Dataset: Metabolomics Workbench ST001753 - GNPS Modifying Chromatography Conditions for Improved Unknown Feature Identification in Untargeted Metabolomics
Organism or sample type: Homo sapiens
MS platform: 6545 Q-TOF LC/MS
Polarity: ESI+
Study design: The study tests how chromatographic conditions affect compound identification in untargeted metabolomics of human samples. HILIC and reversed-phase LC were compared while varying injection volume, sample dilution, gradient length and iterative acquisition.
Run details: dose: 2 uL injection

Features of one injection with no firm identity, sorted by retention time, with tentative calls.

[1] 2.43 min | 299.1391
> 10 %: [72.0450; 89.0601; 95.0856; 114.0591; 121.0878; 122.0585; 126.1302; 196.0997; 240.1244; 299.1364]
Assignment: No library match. No formula scored well. Low-mass fragments fit 95.0856 C7H11+, 89.0601 C4H9O2+. Often a marker: 89.0601 (polyethylene glycol unit); isomers are possible.

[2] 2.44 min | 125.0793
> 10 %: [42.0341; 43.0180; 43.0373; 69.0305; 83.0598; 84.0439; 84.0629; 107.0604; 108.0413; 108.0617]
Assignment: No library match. No formula scored well. Low-mass fragments fit 42.0341 C2H4N+.

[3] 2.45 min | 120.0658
≤ 10 %: [40.0174 [C2H2N+ loss of C2H8O3]; 91.0555; 93.0442; 93.0624; 94.0374]
> 10 %: [58.0655 [C3H8N+ loss of CH2O3]; 65.0377; 92.0489]
Assignment: Best ion formula, uncertain: C4H10NO3+. Estimated probability 0.73.

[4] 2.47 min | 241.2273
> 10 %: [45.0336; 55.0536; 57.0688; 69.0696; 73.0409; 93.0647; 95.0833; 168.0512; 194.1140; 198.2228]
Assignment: Best ion formula, uncertain: C14H29N2O+.

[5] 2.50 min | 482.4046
> 10 %: [45.0343 [C2H5O+]; 57.0338 [C3H5O+]; 89.0600; 115.0546 [C9H7+]; 133.0857; 144.1331; 171.0658 [C8H11O4+]; 177.1107; 203.1090; 283.1766]
Assignment: C25H56NO7+; most likely C25H52O7 as [M+NH4]+. No structure assigned. Class: Organooxygen compounds. Estimated probability 0.82.
Possible structures for C25H52O7 [M+NH4]+ (probability): CCCCCCCCCCCCCOCCOCCOCCOCCOCCOCCO 12%; CCCCCCCCCCCC(C)OCCOCCOCCOCCOCCOCCO (in silico) 7%; none of these 81%

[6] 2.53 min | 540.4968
≤ 10 %: [45.0338 [C2H5O+]; 85.1007 [C6H13+]; 133.0846; 185.1735; 221.1434; 240.1570]
> 10 %: [85.0290 [C4H5O2+]; 89.0594; 327.2005; 540.4962 [precursor]]
Assignment: Best ion formula, uncertain: C33H66NO4+. Estimated probability 0.69.

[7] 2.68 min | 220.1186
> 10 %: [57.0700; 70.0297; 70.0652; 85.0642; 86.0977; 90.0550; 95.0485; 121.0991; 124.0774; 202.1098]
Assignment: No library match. Formula candidates: C9H18NO5+, score 0.64. The first would be C9H17NO5 as [M+H]+. If C9H18NO5+: assigned ions: 95.0485 C6H7O+, 90.0550 C3H8NO2+, 85.0642 C5H9O+, 70.0652 C4H8N+, 70.0297 C3H4NO+, 57.0700 C4H9+.

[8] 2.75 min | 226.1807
> 10 %: [43.0185 [C2H3O+]; 55.0548 [C4H7+]; 69.0704 [C5H9+]; 71.0852 [C5H11+]; 79.0541 [C6H7+]; 81.0694 [C6H9+]; 83.0859 [C6H11+]; 93.0693 [C7H9+]; 95.0837; 97.1011 [C7H13+]]
Assignment: Best ion formula, uncertain: C13H24NO2+. Estimated probability 0.85.

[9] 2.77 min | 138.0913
≤ 10 %: [67.0546 [C5H7+ loss of C3H5NO]; 77.0370; 81.0593; 93.0715; 96.0815 [C6H10N+ loss of C2H2O]; 122.0601 [C7H8NO+ loss of CH4]]
> 10 %: [95.0730; 120.0811 [C8H10N+ loss of H2O]; 121.0885 [C8H11N+•]; 138.0912 [precursor]]
Assignment: C8H12NO+; most likely C8H11NO as [M+H]+. No structure assigned. Estimated probability 0.73.
Possible structures (probability): 2,4,6-Trimethylpyridine 1-oxide, Cc1cc(C)[n+]([O-])c(C)c1 as [M+H]+ 13%; 1-hydroxy-2,4,5-trimethylpyridin-1-ium, Cc1cc(C)[n+](O)cc1C as [M]+ 13%; 1-hydroxy-2,3,6-trimethylpyridin-1-ium, Cc1ccc(C)[n+](O)c1C as [M]+ 9%; 1-hydroxy-2,3,4-trimethylpyridin-1-ium, Cc1cc[n+](O)c(C)c1C as [M]+ 7%; 2,3,5-trimethyl-1-oxidopyridin-1-ium, Cc1cc(C)c(C)[n+]([O-])c1 as [M+H]+ 4%; none of these 54%

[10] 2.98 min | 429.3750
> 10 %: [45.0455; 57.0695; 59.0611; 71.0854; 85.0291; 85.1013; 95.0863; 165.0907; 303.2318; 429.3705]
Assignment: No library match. No formula scored well. Low-mass fragments fit 85.1013 C6H13+, 71.0854 C5H11+, 57.0695 C4H9+.

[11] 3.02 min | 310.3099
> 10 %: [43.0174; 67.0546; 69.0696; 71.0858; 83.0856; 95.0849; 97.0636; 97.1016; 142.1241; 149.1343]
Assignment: A weak lead: FA 20:1 amide, C20H39NO, [M+H]+.

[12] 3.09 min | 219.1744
≤ 10 %: [73.0087; 109.0973; 119.0844; 133.0996; 163.1139]
> 10 %: [57.0704 [C4H9+]; 99.0265; 161.1312; 203.1424 [C14H19O+ loss of CH4]; 219.1740 [precursor]]
Assignment: Best ion formula, uncertain: C15H23O+. This spectrum alone may not be enough to confirm it. Estimated probability 0.83.
Possible structures for C15H22O [M+H]+ (probability): 3,5-Di-tert-butylbenzaldehyde, CC(C)(C)c1cc(C=O)cc(C(C)(C)C)c1 30%; none of these 70%

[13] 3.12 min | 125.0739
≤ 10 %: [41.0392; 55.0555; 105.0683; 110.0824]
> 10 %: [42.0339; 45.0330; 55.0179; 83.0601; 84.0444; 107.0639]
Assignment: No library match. No formula scored well. Mass differences fit H2O to 107.0639.

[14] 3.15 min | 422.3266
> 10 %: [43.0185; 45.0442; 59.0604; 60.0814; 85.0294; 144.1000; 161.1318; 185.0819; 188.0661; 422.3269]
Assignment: The ion is C25H44NO4+.

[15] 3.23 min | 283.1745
≤ 10 %: [84.0796; 165.0910 [C10H13O2+]; 165.1278 [C11H17O+]; 181.1607; 253.1370; 266.0923]
> 10 %: [45.0339 [C2H5O+]; 89.0596 [C4H9O2+]; 133.0843; 177.0880]
Assignment: Best ion formula, uncertain: C12H27O7+. This ion alone may not settle the call. Estimated probability 0.63.

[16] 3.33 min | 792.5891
≤ 10 %: [185.0737]
> 10 %: [184.0732 [C5H15NO4P+]; 792.5886 [precursor]]
Assignment: Likely the lipid PC O-38:6 (C46H82NO7P, [M+H]+). Estimated probability 0.85.

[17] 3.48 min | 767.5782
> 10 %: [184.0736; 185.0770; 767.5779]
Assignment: The ion is C44H81NO7P+. What was isolated is the M+1 isotope of that ion. Estimated probability 0.98.

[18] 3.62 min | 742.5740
> 10 %: [184.0730 [C5H15NO4P+]; 742.5737 [precursor]]
Assignment: C42H81NO7P+; most likely C42H80NO7P as [M+H]+. No structure assigned. Class: Glycerophospholipids. Estimated probability 0.88.

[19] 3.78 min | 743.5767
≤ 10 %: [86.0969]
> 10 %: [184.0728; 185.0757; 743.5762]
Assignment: Likely the lipid PC O-34:3 (C42H80NO7P, [M+H]+). What was isolated is the M+1 isotope of that ion. Estimated probability 0.77.

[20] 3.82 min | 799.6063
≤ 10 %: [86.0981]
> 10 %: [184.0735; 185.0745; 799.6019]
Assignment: Best ion formula, uncertain: C45H85NO8P+.

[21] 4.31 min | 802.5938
≤ 10 %: [185.0760; 802.5944 [precursor]]
> 10 %: [184.0728 [C5H15NO4P+]; 784.5827 [C44H83NO8P+ loss of H2O]; 785.5856]
Assignment: C44H85NO9P+; most likely C44H84NO9P as [M+H]+. No structure assigned. Class: Glycerophospholipids. Estimated probability 0.80.

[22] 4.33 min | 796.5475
≤ 10 %: [113.0587; 737.4740]
> 10 %: [184.0735 [C5H15NO4P+]; 778.5353 [C44H77NO8P+ loss of H2O]; 779.5410; 796.5466 [precursor]]
Assignment: Likely the lipid PC 36:5;O (C44H78NO9P, [M+H]+). Estimated probability 0.87.

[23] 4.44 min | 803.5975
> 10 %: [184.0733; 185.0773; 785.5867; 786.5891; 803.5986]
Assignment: Best ion formula, uncertain: C44H85NO9P+. What was isolated is the M+1 isotope of that ion.

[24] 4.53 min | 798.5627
≤ 10 %: [60.0807 [C3H10N+]; 83.0477; 86.0952; 739.4575; 781.5695]
> 10 %: [184.0734 [C5H15NO4P+]; 185.0812 [C9H13O4+]; 227.0858 [C18H11+]; 780.5526 [C44H79NO8P+ loss of H2O]; 798.5642 [precursor]]
Assignment: Likely the lipid PC 36:4;O (C44H80NO9P, [M+H]+). Estimated probability 0.89.

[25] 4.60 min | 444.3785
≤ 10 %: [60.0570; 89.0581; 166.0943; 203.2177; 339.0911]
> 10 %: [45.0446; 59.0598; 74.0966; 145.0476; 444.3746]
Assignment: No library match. Formula candidates: C24H50N3O4+, score 0.45. Low-mass fragments fit 74.0966 C4H12N+, 59.0598 C2H7N2+.

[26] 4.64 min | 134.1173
≤ 10 %: [70.0643 [C4H8N+ loss of C2H8O2]; 77.0366; 86.0595 [C4H8NO+ loss of C2H8O]; 134.1138]
> 10 %: [45.0341 [C2H5O+ loss of C4H11NO]; 58.0642 [C3H8N+ loss of C3H8O2]; 64.9277; 74.0603 [C3H8NO+ loss of C3H8O]; 86.0965 [C5H12N+ loss of CH4O2]]
Assignment: C6H16NO2+; most likely C6H15NO2 as [M+H]+. No structure assigned. Estimated probability 0.90.

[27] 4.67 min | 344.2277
≤ 10 %: [123.1172 [C9H15+]; 175.0979; 179.0722; 227.2114; 265.2724; 308.2945]
> 10 %: [45.0341 [C2H5O+]; 89.0598 [C4H9O2+]; 133.0851 [C6H13O3+]; 177.1134]
Assignment: Likely heptaethylene glycol, OCCOCCOCCOCCOCCOCCOCCO or a close isomer (C14H30O8, [M+NH4]+). Estimated probability 0.86.
Possible structures for C14H30O8 [M+NH4]+ (probability): heptaethylene glycol, OCCOCCOCCOCCOCCOCCOCCO 44%; none of these 56%

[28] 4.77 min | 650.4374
≤ 10 %: [45.0456; 55.0545 [C4H7+]; 93.0723; 114.0663]
> 10 %: [184.0735 [C5H15NO4P+]; 650.4400 [precursor]]
Assignment: Likely the lipid PC 25:1;O (C33H64NO9P, [M+H]+). Estimated probability 0.81.

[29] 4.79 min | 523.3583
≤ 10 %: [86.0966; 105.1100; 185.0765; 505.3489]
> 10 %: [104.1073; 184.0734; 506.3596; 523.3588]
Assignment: Best ion formula, uncertain: C26H53NO7P+. What was isolated is the M+1 isotope of that ion. Estimated probability 0.58.

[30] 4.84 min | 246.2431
≤ 10 %: [45.0339 [C2H5O+]; 97.0449; 111.0814 [C7H11O+]; 202.1793 [C11H24NO2+ loss of C3H8]]
> 10 %: [44.0506; 55.0531; 57.0705 [C4H9+]; 88.0757 [C4H10NO+]; 106.0877; 246.2415 [precursor]]
Assignment: Best ion formula, uncertain: C14H32NO2+. Estimated probability 0.76.
Possible structures (probability): Myristic acid, CCCCCCCCCCCCCC(=O)O as [M+NH4]+ 30%; 2-[decyl(2-hydroxyethyl)amino]ethanol, CCCCCCCCCCN(CCO)CCO as [M+H]+ 15%; none of these 55%

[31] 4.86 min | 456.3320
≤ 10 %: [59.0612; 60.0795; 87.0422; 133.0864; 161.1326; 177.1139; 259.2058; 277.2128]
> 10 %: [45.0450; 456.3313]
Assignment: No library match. No formula scored well. Low-mass fragments fit 161.1326 C12H17+, 133.0864 C6H13O3+. Often a marker: 133.0864 (polyethylene glycol unit); isomers are possible.

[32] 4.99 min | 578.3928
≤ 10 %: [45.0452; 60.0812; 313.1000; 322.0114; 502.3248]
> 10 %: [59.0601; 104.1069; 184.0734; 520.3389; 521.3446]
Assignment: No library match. No formula scored well. Low-mass fragments fit 104.1069 C5H14NO+, 59.0601 C2H7N2+. Often a marker: 104.1069 (choline); isomers are possible.

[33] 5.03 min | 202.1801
≤ 10 %: [59.0470; 81.0697 [C6H9+]; 90.0918 [C4H12NO+]; 100.1112 [C6H14N+]; 142.1567; 159.1153]
> 10 %: [57.0688; 62.0602 [C2H8NO+]; 102.0910 [C5H12NO+]; 202.1777]
Assignment: Likely 4-Hydroxy-1-(2-hydroxyethyl)-2,2,6,6-tetramethylpiperidine, CC1(C)CC(O)CC(C)(C)N1CCO or a close isomer (C11H23NO2, [M+H]+). Class: Piperidines. Estimated probability 0.72.
Possible structures for C11H23NO2 [M+H]+ (probability): 4-Hydroxy-1-(2-hydroxyethyl)-2,2,6,6-tetramethylpiperidine, CC1(C)CC(O)CC(C)(C)N1CCO 36%; 1-(2-hydroxyethyl)-2,2,5,5-tetramethylpiperidin-4-ol, CC1(C)CN(CCO)C(C)(C)CC1O 6%; 1-(2-hydroxyethyl)-2,2,5,6-tetramethylpiperidin-4-ol, CC1C(O)CC(C)(C)N(CCO)C1C 5%; none of these 53%

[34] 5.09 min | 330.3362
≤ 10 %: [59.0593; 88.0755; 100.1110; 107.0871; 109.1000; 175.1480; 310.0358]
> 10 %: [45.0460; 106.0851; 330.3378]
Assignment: Best ion formula, uncertain: C20H44NO2+. This spectrum alone may not be enough to confirm it.
